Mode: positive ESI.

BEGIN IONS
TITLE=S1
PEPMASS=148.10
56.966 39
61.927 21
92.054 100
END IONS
Reads as inorganic or metal-containing ion. This scan alone may not settle the call. Retention 6.6 min.

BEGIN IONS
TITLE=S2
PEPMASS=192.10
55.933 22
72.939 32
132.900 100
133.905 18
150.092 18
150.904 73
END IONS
Reads as inorganic or metal-containing ion. This scan alone may not settle the call. Retention 6.6 min.

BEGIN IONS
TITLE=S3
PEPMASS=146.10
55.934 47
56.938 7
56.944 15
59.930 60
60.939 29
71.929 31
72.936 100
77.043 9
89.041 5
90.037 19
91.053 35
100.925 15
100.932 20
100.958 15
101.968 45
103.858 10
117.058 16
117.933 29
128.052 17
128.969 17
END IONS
Reads as inorganic or metal-containing ion. This scan alone may not settle the call. Retention 6.6 min.

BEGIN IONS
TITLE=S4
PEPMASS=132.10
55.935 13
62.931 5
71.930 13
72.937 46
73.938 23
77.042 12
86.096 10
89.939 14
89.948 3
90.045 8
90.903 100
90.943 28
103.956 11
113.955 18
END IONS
Low-mass fragments fit 86.096 C5H12N+. No formula scored well. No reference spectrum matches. The spectrum may be mixed. Retention 6.6 min.

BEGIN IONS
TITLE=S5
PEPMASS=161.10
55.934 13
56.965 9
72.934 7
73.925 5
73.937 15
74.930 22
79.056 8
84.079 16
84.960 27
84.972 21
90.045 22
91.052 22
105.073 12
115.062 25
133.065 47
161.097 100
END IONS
Reads as inorganic or metal-containing ion. This scan alone may not settle the call. Retention 6.6 min.

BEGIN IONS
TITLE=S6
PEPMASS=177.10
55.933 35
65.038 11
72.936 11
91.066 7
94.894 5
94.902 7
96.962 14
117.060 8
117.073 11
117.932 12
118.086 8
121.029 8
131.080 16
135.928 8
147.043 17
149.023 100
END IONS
Reads as inorganic or metal-containing ion. This scan alone may not settle the call. Retention 6.6 min.

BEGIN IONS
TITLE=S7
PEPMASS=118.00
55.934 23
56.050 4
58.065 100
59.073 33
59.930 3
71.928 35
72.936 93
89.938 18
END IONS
Reads as inorganic or metal-containing ion. Retention 6.6 min.

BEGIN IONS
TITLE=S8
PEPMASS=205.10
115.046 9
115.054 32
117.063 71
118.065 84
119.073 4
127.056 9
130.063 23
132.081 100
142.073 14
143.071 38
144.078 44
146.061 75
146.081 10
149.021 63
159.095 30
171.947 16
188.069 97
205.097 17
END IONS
Low-mass fragments fit 115.054 C9H7+. No formula scored well. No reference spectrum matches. Retention 6.6 min.

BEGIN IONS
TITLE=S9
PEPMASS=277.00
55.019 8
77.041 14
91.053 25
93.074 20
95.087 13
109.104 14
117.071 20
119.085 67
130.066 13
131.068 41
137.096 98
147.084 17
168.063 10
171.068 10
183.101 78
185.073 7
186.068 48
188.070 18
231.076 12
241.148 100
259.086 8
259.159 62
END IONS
Reads as inorganic or metal-containing ion. This scan alone may not settle the call. Retention 6.6 min.

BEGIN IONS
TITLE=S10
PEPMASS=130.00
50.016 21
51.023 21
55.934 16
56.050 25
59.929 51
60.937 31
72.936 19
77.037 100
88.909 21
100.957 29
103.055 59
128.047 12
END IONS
Reads as inorganic or metal-containing ion. The spectrum may be mixed. Retention 6.6 min.

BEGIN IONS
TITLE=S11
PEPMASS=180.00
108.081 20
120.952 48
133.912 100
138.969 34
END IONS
Reads as inorganic or metal-containing ion. This scan alone may not settle the call. Retention 6.6 min.

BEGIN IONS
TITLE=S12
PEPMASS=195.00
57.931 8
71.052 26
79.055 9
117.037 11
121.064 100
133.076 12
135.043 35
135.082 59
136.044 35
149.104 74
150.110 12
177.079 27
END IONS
No formula scored well. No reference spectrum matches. Retention 6.6 min.

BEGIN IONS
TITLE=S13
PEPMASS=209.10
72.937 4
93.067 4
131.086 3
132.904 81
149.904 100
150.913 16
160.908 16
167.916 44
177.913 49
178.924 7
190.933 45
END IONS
Reads as inorganic or metal-containing ion. Retention 6.6 min.

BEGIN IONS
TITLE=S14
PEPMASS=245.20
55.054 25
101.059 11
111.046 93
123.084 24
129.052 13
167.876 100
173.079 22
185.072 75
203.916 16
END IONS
Reads as inorganic or metal-containing ion. This scan alone may not settle the call. Retention 6.6 min.

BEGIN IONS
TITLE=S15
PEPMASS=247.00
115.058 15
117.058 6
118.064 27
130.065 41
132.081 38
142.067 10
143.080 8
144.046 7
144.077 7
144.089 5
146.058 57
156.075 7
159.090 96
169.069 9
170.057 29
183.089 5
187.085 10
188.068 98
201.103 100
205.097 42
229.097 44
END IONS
No formula scored well. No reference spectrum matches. Retention 6.6 min.

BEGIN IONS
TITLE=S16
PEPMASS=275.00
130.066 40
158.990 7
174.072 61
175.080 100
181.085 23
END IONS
Reads as inorganic or metal-containing ion. This scan alone may not settle the call. Retention 6.6 min.

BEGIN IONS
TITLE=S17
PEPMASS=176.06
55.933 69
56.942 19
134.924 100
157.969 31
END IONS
Reads as inorganic or metal-containing ion. This scan alone may not settle the call. Retention 6.7 min.

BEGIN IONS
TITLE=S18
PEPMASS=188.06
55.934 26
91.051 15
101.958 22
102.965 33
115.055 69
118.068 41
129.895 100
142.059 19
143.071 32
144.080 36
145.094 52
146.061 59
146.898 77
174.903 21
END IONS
Reads as inorganic or metal-containing ion. This scan alone may not settle the call. Retention 6.7 min.

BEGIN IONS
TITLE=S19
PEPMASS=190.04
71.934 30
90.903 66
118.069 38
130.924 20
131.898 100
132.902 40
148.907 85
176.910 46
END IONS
Reads as inorganic or metal-containing ion. This scan alone may not settle the call. Retention 6.7 min.

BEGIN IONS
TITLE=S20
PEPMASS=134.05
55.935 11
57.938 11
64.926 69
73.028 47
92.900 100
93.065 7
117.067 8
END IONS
Reads as inorganic or metal-containing ion. This scan alone may not settle the call. Retention 6.7 min.

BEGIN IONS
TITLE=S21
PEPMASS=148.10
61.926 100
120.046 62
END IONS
Reads as inorganic or metal-containing ion. This scan alone may not settle the call. Retention 6.7 min.

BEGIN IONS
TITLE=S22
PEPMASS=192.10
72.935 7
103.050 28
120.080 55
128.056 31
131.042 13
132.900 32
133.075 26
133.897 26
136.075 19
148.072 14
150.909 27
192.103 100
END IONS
Reads as inorganic or metal-containing ion. This scan alone may not settle the call. Retention 6.7 min.

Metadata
Species: Mus musculus
MS platform: ABI Sciex 5600 TripleTOF
Genotype: Ahr heterozygous (Ahr+/-)
Material: serum
Treatment: none (chow diet)
Sample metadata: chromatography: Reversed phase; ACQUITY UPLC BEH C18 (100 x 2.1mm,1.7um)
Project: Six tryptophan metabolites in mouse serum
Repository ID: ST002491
